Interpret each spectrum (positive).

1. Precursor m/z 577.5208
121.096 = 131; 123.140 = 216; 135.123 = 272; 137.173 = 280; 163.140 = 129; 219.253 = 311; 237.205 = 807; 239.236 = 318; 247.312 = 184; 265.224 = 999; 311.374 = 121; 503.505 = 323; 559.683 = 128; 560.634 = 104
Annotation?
Composition C37H69O4+; not identified further. A better scan would help confirm this. Much of the strong signal is not assigned to this ion. Elutes at 938 s.

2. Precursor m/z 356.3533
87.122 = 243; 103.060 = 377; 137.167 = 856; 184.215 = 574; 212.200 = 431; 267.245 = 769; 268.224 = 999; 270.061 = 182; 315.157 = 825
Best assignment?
Ion formula probably C22H46NO2+. Much of the strong signal is not assigned to this ion. Elutes at 939 s.

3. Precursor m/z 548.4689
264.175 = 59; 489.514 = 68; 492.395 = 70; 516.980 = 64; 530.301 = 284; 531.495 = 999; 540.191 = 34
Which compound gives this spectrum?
Ion formula probably C34H62NO4+. A better scan would help confirm this. Much of the strong signal is not assigned to this ion. Elutes at 942 s.

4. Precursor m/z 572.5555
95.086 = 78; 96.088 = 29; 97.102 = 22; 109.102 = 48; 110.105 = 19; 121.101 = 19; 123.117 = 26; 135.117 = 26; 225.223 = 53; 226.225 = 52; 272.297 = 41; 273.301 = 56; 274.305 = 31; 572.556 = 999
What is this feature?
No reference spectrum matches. Formula: undetermined. By mass alone: 135.117 C10H15+, 123.117 C9H15+, 121.101 C9H13+, 109.102 C8H13+, 97.102 C7H13+, 95.086 C7H11+. Elutes at 953 s.

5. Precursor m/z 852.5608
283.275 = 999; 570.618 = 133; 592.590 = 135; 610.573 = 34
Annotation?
Ion formula probably C43H83NO13P+. A better scan would help confirm this. Much of the strong signal is not assigned to this ion. Elutes at 954 s.

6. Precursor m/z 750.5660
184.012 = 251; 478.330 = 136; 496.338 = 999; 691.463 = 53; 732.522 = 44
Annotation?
Ion formula probably C40H81NO9P+. A better scan would help confirm this. Elutes at 957 s.

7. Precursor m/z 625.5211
91.054 = 279 C7H7+; 93.070 = 245 C7H9+; 95.086 = 544 C7H11+; 97.101 = 169 C7H13+; 105.070 = 206 C8H9+; 109.101 = 281 C8H13+; 117.070 = 185 C9H9+; 119.086 = 248 C9H11+; 121.101 = 139 C9H13+; 123.117 = 140 C9H15+; 131.086 = 295 C10H11+; 145.102 = 188 C11H13+; 341.306 = 999 C21H41O3+; 625.520 = 484 C41H69O4+ (precursor)
Identity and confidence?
Ion formula probably C41H69O4+. Elutes at 959 s.

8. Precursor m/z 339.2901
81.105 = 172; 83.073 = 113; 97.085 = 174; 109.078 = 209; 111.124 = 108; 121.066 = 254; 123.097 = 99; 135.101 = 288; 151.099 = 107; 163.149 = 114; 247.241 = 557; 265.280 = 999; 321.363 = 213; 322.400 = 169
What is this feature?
Composition C21H39O3+; not identified further. A better scan would help confirm this. Much of the strong signal is not assigned to this ion. Elutes at 962 s.

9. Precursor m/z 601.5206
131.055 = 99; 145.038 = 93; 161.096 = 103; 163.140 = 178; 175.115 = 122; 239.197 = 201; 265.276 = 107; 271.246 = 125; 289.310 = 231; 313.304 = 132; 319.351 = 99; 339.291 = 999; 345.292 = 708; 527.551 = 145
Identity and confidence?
Ion formula probably C39H69O4+. Elutes at 962 s.

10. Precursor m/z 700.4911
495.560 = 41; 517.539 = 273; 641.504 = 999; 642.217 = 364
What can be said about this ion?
Ion formula probably C36H72NNaO8P+. A better scan would help confirm this. Elutes at 965 s.

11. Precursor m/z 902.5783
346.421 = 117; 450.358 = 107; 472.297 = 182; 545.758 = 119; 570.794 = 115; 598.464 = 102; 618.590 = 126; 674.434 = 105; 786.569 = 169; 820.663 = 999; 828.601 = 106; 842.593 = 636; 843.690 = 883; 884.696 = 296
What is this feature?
Ion formula probably C47H85NO13P+. A better scan would help confirm this. Much of the strong signal is not assigned to this ion. Elutes at 965 s.

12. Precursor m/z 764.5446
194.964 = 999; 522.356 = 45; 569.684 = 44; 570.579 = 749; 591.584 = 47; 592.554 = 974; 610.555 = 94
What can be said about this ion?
Ion formula probably C40H79NO10P+. A better scan would help confirm this. Elutes at 973 s.

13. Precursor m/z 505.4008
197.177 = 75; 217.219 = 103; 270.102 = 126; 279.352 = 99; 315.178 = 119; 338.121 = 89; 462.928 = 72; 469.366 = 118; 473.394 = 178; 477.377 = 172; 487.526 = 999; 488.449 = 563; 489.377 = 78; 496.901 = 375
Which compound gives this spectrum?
Ion formula probably C30H53N2O4+. A better scan would help confirm this. Much of the strong signal is not assigned to this ion. Elutes at 974 s.

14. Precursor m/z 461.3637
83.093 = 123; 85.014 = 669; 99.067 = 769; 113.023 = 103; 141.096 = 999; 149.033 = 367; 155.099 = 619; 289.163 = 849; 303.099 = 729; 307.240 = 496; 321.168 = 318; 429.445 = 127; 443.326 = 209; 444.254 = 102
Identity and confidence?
Composition C29H49O4+; not identified further. A better scan would help confirm this. Much of the strong signal is not assigned to this ion. Elutes at 990 s.

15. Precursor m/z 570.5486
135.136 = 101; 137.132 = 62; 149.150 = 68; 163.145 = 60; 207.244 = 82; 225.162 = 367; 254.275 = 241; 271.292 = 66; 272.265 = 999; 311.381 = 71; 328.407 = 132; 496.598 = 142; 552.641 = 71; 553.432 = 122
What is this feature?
Ion formula probably C35H72NO4+. A better scan would help confirm this. Much of the strong signal is not assigned to this ion. Elutes at 990 s.

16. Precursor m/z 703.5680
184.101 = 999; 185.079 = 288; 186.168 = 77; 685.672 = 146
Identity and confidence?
Ion formula probably C47H75O4+. A better scan would help confirm this. Much of the strong signal is not assigned to this ion. Elutes at 992 s.

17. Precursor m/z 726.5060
146.982 = 999 C2H5NaO4P+; 184.074 = 34; 439.223 = 31; 521.458 = 455 C33H61O4+; 542.484 = 54; 543.439 = 640 C33H60NaO4+; 667.431 = 246 C35H65NaO8P+ loss of C3H9N; 726.507 = 99 C38H74NNaO8P+ (precursor)
Which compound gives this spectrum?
C38H74NNaO8P+; most likely C38H74NO8P as [M+Na]+. No structure assigned. Estimated probability 0.87. Elutes at 993 s.

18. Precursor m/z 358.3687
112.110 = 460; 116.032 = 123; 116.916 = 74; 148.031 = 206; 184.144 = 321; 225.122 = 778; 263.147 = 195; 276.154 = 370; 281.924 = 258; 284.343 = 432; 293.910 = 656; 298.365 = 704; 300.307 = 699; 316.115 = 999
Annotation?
Ion formula probably C22H48NO2+. Much of the strong signal is not assigned to this ion. Elutes at 994 s.

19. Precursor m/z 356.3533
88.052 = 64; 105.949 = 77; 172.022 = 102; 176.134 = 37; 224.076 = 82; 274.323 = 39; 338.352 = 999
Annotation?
Ion formula probably C22H46NO2+. Much of the strong signal is not assigned to this ion. Elutes at 996 s.

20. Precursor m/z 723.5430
146.982 = 147 C2H5NaO4P+; 540.477 = 999 C34H63NNaO2+; 664.469 = 406 C36H68NNaO6P+ loss of C3H9N; 723.543 = 45 C39H77N2NaO6P+ (precursor)
What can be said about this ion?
A weak lead: SM 34:2;O2, C39H77N2O6P, [M+Na]+. Estimated probability 0.54. Elutes at 999 s.

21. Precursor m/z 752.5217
569.498 = 319; 693.482 = 999 C38H71NaO7P+ loss of C2H5NO; 694.150 = 447
What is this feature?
C40H76NNaO8P+; most likely C40H76NO8P as [M+Na]+. No structure assigned. Class: Glycerophospholipids. A better scan would help confirm this. Estimated probability 0.92. Elutes at 1003 s.

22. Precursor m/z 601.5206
93.070 = 401 C7H9+; 95.086 = 519 C7H11+; 97.101 = 144 C7H13+; 107.086 = 265 C8H11+; 109.101 = 355 C8H13+; 121.101 = 297 C9H13+; 123.117 = 178 C9H15+; 135.117 = 203 C10H15+; 205.195 = 160 C15H25+; 239.238 = 162 C16H31O+; 271.243 = 116 C20H31+; 313.275 = 999 C19H37O3+; 341.306 = 319 C21H41O3+; 601.521 = 651 C39H69O4+ (precursor)
Identity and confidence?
Ion formula probably C39H69O4+. Elutes at 1006 s.

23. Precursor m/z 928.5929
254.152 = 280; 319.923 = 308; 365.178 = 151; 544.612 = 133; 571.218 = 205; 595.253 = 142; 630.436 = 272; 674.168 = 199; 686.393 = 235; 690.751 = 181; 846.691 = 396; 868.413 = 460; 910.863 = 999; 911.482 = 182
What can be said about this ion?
Ion formula probably C49H87NO13P+. Elutes at 1012 s.

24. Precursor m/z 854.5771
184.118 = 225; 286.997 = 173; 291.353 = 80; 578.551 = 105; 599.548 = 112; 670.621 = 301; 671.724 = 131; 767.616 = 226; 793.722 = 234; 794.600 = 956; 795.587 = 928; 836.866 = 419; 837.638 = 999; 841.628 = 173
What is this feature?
Ion formula probably C43H85NO13P+. Elutes at 1012 s.

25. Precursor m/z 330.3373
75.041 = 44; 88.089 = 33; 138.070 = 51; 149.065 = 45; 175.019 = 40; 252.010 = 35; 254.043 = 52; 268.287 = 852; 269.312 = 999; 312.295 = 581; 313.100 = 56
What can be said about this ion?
Composition C20H44NO2+; not identified further. Much of the strong signal is not assigned to this ion. Elutes at 1013 s.

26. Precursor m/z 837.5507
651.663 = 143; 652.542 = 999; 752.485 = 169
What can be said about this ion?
Ion formula probably C46H79NO10P+. The selected precursor is its M+1 isotope peak. Elutes at 1017 s.

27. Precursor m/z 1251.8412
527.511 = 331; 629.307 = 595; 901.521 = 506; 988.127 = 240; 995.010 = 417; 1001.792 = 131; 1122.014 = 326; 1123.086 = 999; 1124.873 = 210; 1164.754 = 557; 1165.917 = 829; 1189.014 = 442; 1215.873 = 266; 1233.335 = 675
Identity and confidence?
Ion formula probably C63H112N12NaO12+. Another ion of the same compound would help confirm this. Much of the strong signal is not assigned to this ion. Elutes at 1022 s.

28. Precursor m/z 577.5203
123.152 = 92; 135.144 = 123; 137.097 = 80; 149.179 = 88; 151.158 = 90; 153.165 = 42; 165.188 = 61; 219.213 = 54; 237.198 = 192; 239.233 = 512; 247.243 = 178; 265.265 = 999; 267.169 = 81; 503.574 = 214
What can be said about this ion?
Ion formula probably C37H69O4+. Much of the strong signal is not assigned to this ion. Elutes at 1023 s.

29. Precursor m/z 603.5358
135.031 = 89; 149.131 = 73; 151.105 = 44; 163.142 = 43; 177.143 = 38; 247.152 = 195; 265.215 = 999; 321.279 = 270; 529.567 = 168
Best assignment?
Ion formula probably C39H71O4+. Elutes at 1026 s.

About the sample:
Organism or sample type: Homo sapiens
MS platform: LTQ Orbitrap Velos
Time: 48 h
Material: cells
Strain: HEK293T
Treatment: viral protein orf6 plasmid
Project: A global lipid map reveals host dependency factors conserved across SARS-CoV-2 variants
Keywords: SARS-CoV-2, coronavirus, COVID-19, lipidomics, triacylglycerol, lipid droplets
